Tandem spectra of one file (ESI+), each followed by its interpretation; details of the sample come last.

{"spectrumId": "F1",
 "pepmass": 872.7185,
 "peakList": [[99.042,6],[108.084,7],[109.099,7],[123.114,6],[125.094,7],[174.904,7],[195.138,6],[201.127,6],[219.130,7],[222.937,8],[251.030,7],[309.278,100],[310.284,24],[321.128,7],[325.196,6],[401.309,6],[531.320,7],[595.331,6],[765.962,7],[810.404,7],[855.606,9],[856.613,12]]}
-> Ion formula probably C50H98NO10+. Eluted at 457 s.
Chance of each structure for C50H94O10 [M+NH4]+: 0.18 CCCCCCCCC=CCCCCCCCC(=O)OCCOCCOCCOCCOCCOCCOCCOC(=O)CCCCCCCC=CCCCCCCCC | 0.82 not listed
Peak formulas, by exact mass: 99.042 C5H7O2+ | 109.099 C8H13+ | 123.114 C9H15+ | 125.094 C8H13O+ | 195.138 C12H19O2+ | 201.127 C14H17O+ | 309.278 C20H37O2+

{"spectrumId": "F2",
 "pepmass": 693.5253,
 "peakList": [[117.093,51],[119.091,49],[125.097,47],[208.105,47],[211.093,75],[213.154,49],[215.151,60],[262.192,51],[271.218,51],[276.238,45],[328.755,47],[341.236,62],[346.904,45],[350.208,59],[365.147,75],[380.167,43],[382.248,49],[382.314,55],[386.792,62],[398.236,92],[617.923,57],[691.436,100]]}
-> Ion formula probably C39H74NaO8+. This ion alone may not settle the call. Eluted at 495 s.

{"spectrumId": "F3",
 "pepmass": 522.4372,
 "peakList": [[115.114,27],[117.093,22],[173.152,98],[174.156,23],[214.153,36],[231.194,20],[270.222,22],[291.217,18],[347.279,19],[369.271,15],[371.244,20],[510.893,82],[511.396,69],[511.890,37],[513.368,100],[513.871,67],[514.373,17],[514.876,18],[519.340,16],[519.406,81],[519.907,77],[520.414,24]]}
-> Ion formula probably C28H60NO7+. A better scan would help confirm this. Some main peaks are unassigned, so the spectrum may be mixed. Eluted at 499 s.

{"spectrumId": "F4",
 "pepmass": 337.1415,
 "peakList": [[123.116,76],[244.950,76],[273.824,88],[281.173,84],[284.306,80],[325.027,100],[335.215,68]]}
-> Ion formula probably C19H22NaO4+. This ion alone may not settle the call. Eluted at 522 s.

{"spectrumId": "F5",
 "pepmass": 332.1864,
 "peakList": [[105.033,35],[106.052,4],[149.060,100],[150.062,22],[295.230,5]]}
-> Ion formula probably C19H26NO4+. A better scan would help confirm this. Eluted at 528 s.
Peak formulas, by exact mass: 105.033 C7H5O+ | 149.060 C9H9O2+

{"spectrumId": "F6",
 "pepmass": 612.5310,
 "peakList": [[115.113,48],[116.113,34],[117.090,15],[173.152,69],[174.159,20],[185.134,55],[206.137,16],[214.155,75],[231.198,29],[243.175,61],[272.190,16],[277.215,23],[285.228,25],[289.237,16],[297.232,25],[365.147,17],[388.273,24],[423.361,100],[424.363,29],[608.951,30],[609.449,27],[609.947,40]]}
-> Ion formula probably C40H70NO3+. Eluted at 533 s.
Peak formulas, by exact mass: 115.113 C7H15O+ | 117.090 C6H13O2+ | 173.152 C10H21O2+ | 243.175 C17H23O+ | 277.215 C18H29O2+ | 423.361 C30H47O+

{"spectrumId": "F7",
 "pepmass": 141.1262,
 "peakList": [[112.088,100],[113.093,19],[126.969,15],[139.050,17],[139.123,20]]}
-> Ion formula probably C9H17O+. Eluted at 563 s.
Chance of each structure for C9H18O2 [M+H-H2O]+: 0.15 Ethyl heptanoate, CCCCCCC(=O)OCC | 0.85 not listed

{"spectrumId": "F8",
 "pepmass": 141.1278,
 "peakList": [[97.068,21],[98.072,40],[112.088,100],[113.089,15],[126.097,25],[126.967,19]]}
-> C9H17O+; most likely C9H16O as [M+H]+. No structure assigned. Eluted at 567 s.
Chance of each structure for C9H16O [M+H]+: 0.29 3-nonen-2-one, CCCCCC=CC(C)=O | 0.06 2-Nonenal, CCCCCCC=CC=O | 0.65 not listed

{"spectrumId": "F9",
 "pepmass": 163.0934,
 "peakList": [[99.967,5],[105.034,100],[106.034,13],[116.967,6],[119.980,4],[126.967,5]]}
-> Ion formula probably C6H12N4Na+. This ion alone may not settle the call. Some main peaks are unassigned, so the spectrum may be mixed. Eluted at 579 s.

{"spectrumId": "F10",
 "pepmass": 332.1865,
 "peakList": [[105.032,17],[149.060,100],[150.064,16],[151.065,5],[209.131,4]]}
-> Ion formula probably C19H26NO4+. A better scan would help confirm this. Eluted at 582 s.
Peak formulas, by exact mass: 105.032 C7H5O+ | 149.060 C9H9O2+ | 209.131 C16H17+

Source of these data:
Organism or sample type: Homo sapiens
MS platform: maXis
Material: skin swab
Study: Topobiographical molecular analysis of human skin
